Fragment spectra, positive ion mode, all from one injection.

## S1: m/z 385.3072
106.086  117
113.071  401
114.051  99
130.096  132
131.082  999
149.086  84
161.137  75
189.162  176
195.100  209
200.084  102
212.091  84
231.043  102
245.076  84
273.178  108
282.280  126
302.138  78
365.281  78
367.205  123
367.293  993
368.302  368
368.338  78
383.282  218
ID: Best ion formula, uncertain: C21H41N2O4+. This scan alone may not settle the call. Elutes at 331 s.

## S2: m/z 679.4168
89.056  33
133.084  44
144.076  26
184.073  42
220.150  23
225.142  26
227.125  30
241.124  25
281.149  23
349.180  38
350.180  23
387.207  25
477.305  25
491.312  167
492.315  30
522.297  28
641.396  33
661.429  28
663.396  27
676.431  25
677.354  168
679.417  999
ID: Best ion formula, uncertain: C39H60NaO8+. This scan alone may not settle the call. Elutes at 335 s.

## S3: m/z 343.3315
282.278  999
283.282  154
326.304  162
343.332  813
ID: Composition C20H43N2O2+; not identified further. This scan alone may not settle the call. (p = 0.96). Elutes at 337 s.
Assigned peaks: m/z 343.332 C20H43N2O2+ precursor | m/z 326.304 C20H40NO2+ (loss of NH3) | m/z 282.278 C18H36NO+ (loss of C2H7NO)

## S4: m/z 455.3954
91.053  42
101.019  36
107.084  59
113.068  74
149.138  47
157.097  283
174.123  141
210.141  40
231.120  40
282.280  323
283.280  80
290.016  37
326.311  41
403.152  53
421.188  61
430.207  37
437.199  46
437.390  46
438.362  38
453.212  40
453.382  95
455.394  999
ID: Low-mass fragments fit 174.123 C7H16N3O2+, 157.097 C7H13N2O2+. Formula: undetermined. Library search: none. Elutes at 337 s.

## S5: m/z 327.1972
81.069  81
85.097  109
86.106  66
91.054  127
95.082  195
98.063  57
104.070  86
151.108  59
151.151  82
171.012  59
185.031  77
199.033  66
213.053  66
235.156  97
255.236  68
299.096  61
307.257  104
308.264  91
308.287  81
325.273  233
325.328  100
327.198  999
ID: Best ion formula, uncertain: C18H31O3S+. This scan alone may not settle the call. Elutes at 339 s.

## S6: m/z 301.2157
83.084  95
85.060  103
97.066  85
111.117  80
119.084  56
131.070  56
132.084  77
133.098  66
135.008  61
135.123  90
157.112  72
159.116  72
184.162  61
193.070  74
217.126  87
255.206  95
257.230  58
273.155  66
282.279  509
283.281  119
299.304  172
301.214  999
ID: Low-mass fragments fit 159.116 C12H15+, 111.117 C8H15+. Formula: undetermined. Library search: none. Elutes at 339 s.

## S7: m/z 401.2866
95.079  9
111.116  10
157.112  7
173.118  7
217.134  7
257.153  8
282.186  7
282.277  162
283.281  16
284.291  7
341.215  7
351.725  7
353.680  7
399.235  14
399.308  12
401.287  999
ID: Composition C20H42NaO6+; not identified further. This ion alone may not settle the call. Elutes at 342 s.

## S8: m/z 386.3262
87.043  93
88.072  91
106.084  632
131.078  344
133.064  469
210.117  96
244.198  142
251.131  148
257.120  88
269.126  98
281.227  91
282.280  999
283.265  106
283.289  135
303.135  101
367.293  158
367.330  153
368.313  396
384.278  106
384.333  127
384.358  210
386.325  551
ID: Composition C22H44NO4+; not identified further. Elutes at 342 s.

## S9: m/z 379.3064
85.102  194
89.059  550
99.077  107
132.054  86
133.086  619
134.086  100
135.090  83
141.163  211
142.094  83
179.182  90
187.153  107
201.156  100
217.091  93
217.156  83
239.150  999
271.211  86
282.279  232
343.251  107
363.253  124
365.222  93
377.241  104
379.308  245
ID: Ion C20H43O6+, likely [M+H]+ of C20H42O6; structure open. This scan alone may not settle the call. (p = 0.77). Elutes at 342 s.
Assigned peaks: m/z 379.308 C20H43O6+ precursor | m/z 239.150 C10H23O6+ (loss of C10H20) | m/z 141.163 C10H21+ | m/z 133.086 C6H13O3+ | m/z 89.059 C4H9O2+ | m/z 85.102 C6H13+
Candidates for C20H42O6 [M+H]+, with the chance of each: 0.27 2-[2-[2-[2-(2-decoxyethoxy)ethoxy]ethoxy]ethoxy]ethanol, CCCCCCCCCCOCCOCCOCCOCCOCCO | 0.11 CC(C)CCCCCCCOCCOCCOCCOCCOCCO | 0.03 CCCCCCC(C)CCOCCOCCOCCOCCOCCO | 0.59 not listed

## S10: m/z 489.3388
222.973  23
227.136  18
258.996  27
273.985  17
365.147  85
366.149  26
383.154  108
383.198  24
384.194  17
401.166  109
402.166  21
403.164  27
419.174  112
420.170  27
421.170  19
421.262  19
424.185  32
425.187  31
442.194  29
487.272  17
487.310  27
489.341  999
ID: Best ion formula, uncertain: C24H50NaO8+. This ion alone may not settle the call. Elutes at 343 s.

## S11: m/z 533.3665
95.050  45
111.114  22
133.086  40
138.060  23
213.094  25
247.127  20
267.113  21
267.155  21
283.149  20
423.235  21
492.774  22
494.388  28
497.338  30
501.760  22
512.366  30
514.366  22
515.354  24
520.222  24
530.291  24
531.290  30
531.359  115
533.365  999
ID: Losses from the precursor: H2O to 515.354. Low-mass fragments fit 133.086 C6H13O3+. Formula: undetermined. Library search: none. Elutes at 344 s.

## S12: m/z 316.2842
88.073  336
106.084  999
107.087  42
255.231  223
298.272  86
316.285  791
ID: Composition C18H38NO3+; not identified further. This scan alone may not settle the call. Much of the strong signal is not assigned to this ion. Elutes at 346 s.

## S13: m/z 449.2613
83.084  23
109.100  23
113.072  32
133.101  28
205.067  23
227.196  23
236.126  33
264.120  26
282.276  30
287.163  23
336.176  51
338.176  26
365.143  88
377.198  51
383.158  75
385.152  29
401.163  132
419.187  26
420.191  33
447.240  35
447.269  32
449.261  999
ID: Best ion formula, uncertain: C22H38N2NaO6+. This ion alone may not settle the call. Elutes at 347 s.

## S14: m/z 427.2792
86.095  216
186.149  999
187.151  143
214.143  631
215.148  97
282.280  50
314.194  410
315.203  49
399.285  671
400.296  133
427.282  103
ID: Best ion formula, uncertain: C22H39N2O6+. This scan alone may not settle the call. (p = 0.89). Elutes at 347 s.
Assigned peaks: m/z 427.282 C22H39N2O6+ precursor | m/z 399.285 C21H39N2O5+ (loss of CO) | m/z 214.143 C11H20NO3+ | m/z 186.149 C10H20NO2+

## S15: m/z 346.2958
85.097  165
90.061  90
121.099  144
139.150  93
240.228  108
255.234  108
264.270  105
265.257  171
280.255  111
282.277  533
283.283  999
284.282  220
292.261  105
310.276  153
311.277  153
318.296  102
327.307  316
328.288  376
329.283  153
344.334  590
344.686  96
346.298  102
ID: Composition C19H40NO4+; not identified further. This scan alone may not settle the call. Elutes at 348 s.

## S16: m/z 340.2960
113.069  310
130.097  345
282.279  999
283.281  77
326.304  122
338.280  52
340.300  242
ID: Best ion formula, uncertain: C19H38N3O2+. This scan alone may not settle the call. (p = 0.81). Elutes at 348 s.
Assigned peaks: m/z 282.279 C18H36NO+ (loss of CH2N2O) | m/z 130.097 C5H12N3O+

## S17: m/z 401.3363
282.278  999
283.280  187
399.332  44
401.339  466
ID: Tentatively CCCCCCCCCCCCCCCC(=O)NCCN(CCO)CC(=O)O or a related isomer (C22H44N2O4, [M+H]+). Class: Carboxylic acids and derivatives. (p = 0.61). Elutes at 348 s.
Assigned peaks: m/z 401.339 C22H45N2O4+ precursor | m/z 282.278 C18H36NO+ (loss of C4H9NO3)
Candidates for C22H44N2O4 [M+H]+, with the chance of each: 0.61 CCCCCCCCCCCCCCCC(=O)NCCN(CCO)CC(=O)O | 0.39 not listed

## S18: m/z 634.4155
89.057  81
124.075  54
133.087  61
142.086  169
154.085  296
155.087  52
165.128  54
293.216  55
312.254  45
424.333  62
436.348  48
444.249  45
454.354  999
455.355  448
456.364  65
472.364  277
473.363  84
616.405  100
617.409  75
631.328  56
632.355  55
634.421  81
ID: Losses from the precursor: H2O to 616.405, C6H10O5 to 472.364. Low-mass fragments fit 165.128 C11H17O+, 142.086 C7H12NO2+. Formula: undetermined. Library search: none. Elutes at 351 s.

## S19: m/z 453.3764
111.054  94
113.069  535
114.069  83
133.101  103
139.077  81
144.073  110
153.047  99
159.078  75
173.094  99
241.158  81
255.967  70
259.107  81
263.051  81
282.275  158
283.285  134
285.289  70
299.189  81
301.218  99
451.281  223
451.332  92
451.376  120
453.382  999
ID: Low-mass fragments fit 133.101 C10H13+. Formula: undetermined. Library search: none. Elutes at 351 s.

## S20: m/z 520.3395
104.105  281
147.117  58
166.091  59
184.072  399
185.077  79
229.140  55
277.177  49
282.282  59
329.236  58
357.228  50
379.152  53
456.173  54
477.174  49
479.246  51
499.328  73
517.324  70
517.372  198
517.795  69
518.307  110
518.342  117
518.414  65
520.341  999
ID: Ion C26H51NO7P+, likely [M+H]+ of C26H50NO7P; structure open. Elutes at 352 s.

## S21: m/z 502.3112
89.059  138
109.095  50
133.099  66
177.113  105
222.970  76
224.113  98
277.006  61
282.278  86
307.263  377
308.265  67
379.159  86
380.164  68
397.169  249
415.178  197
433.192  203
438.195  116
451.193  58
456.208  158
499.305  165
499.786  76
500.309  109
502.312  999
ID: Best ion formula, uncertain: C27H45NNaO6+. This scan alone may not settle the call. Elutes at 354 s.

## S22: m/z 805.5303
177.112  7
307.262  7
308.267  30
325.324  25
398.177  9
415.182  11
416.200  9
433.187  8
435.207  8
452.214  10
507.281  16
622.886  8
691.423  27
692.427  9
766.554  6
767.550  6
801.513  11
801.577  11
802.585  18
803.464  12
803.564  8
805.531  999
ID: Best ion formula, uncertain: C42H77O14+. Elutes at 355 s.
